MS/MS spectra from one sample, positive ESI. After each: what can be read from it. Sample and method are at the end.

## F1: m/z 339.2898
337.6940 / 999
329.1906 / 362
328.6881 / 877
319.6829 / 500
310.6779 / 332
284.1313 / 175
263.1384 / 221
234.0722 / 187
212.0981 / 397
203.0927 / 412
Composition C21H39O3+; not identified further. Possibly formed in the source. Much of the strong signal is not assigned to this ion. tR 644 s.

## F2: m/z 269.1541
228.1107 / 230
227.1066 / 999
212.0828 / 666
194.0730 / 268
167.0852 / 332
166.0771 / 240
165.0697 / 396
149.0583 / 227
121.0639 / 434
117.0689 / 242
Probably not a sample metabolite as such: calcium adduct ion, CaC15H26Na+. Estimated probability 0.55. tR 642 s.

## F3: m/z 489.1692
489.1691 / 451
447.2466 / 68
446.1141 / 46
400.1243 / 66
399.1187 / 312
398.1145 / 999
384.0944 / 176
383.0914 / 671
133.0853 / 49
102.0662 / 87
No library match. Candidate ion formulas, none certain: C23H30NaO10+ 0.20; C18H34O13P+ 0.09. tR 663 s.

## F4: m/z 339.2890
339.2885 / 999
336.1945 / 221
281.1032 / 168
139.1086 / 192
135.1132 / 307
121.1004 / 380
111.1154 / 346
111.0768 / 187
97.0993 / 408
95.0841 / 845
Tentative composition C21H39O3+. tR 717 s.

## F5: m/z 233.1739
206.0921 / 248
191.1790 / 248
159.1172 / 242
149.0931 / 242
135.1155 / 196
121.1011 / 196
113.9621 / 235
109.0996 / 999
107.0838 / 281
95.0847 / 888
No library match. Candidate ion formulas, none certain: C12H25O4+ 0.38. tR 649 s.

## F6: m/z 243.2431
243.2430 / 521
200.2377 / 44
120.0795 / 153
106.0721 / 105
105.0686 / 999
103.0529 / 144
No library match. Candidate ion formulas, none certain: C14H31N2O+ 0.25. tR 642 s.

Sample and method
Source: Photorhabdus or Xenorhabdus
Instrument: impact
Preparation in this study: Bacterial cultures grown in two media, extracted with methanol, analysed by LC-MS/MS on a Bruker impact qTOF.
Method: Bruker impact qTOF LC-MS/MS
Material: bacterial culture extract
Extract: methanol
Title: PhotoXeno Thai screen
